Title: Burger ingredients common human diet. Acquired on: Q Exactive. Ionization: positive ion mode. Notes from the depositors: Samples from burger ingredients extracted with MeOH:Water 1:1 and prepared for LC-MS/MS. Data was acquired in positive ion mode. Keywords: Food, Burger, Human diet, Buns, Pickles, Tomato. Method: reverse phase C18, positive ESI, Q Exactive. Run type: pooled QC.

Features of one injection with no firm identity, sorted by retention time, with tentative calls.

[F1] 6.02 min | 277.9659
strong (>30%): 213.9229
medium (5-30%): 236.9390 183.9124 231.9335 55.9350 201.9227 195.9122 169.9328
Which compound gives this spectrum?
Reads as inorganic or metal-containing ion. Estimated probability 0.80.

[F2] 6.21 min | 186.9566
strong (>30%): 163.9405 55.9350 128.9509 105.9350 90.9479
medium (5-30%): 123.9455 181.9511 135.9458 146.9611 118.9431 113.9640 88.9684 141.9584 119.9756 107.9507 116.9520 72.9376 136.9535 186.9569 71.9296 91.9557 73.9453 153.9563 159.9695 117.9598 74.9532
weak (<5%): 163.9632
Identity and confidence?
Reads as inorganic or metal-containing ion. Estimated probability 0.80.

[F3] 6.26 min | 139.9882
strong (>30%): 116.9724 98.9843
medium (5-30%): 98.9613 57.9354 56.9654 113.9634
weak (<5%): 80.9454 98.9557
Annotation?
Reads as inorganic or metal-containing ion. Estimated probability 0.80.

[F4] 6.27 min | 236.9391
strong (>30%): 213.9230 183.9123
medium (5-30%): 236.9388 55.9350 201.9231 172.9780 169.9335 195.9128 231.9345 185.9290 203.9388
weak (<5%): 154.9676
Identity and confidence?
Reads as inorganic or metal-containing ion. Estimated probability 0.80.

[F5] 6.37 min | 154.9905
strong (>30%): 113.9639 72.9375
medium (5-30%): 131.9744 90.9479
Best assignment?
Reads as inorganic or metal-containing ion. Estimated probability 0.80.

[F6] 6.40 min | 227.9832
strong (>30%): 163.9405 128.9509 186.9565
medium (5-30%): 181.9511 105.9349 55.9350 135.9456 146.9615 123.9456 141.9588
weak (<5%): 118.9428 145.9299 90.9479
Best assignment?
Reads as inorganic or metal-containing ion. Estimated probability 0.80.

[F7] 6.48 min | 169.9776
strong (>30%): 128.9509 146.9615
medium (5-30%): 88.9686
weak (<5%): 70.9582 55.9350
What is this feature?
Reads as inorganic or metal-containing ion. Estimated probability 0.80.

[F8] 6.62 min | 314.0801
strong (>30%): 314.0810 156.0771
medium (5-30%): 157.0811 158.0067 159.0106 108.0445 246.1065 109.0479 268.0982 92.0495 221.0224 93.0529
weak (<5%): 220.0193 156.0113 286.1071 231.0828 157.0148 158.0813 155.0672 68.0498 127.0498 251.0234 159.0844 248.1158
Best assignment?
Unknown.

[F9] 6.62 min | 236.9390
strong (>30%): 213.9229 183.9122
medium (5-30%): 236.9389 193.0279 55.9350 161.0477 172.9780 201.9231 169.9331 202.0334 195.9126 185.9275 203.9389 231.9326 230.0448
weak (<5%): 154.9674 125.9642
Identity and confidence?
Reads as inorganic or metal-containing ion. Estimated probability 0.80.

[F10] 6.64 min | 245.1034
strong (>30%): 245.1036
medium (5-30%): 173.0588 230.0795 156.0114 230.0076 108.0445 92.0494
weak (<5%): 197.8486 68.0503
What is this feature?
Not annotated.

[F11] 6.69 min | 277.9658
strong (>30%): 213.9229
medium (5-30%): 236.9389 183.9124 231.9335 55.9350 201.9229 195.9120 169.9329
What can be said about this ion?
Reads as inorganic or metal-containing ion. Estimated probability 0.80.

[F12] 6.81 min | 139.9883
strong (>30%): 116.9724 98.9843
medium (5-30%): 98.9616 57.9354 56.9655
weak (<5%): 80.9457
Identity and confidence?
Reads as inorganic or metal-containing ion. Estimated probability 0.80.

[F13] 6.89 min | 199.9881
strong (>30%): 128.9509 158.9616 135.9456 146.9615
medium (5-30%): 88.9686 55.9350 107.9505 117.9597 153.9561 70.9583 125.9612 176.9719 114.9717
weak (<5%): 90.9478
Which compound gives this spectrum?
Reads as inorganic or metal-containing ion. Estimated probability 0.80.

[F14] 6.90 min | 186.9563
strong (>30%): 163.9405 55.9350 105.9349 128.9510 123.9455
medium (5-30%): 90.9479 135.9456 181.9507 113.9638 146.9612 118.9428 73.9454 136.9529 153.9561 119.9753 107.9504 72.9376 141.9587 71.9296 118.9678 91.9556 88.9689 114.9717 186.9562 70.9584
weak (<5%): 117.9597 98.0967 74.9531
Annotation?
Reads as inorganic or metal-containing ion. Estimated probability 0.80.

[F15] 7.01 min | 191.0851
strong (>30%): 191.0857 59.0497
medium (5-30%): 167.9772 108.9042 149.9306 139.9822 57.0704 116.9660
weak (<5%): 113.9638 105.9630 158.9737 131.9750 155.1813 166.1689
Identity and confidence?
Ion formula C15H11+; adduct and structure open. Possibly formed in the source.

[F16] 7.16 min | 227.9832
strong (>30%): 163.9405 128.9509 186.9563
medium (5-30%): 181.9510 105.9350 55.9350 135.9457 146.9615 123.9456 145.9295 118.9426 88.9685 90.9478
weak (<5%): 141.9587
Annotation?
Reads as inorganic or metal-containing ion. Estimated probability 0.80.

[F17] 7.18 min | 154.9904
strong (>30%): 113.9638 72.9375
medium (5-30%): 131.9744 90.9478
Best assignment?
Reads as inorganic or metal-containing ion. Estimated probability 0.80.

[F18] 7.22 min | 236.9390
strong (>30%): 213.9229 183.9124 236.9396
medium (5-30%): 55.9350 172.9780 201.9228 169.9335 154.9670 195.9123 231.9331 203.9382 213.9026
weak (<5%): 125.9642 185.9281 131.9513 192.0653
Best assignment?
Reads as inorganic or metal-containing ion. Estimated probability 0.80.

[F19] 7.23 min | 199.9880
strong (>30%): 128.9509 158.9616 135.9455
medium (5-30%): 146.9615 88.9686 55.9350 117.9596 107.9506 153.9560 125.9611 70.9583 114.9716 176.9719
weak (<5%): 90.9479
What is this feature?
Reads as inorganic or metal-containing ion. Estimated probability 0.80.
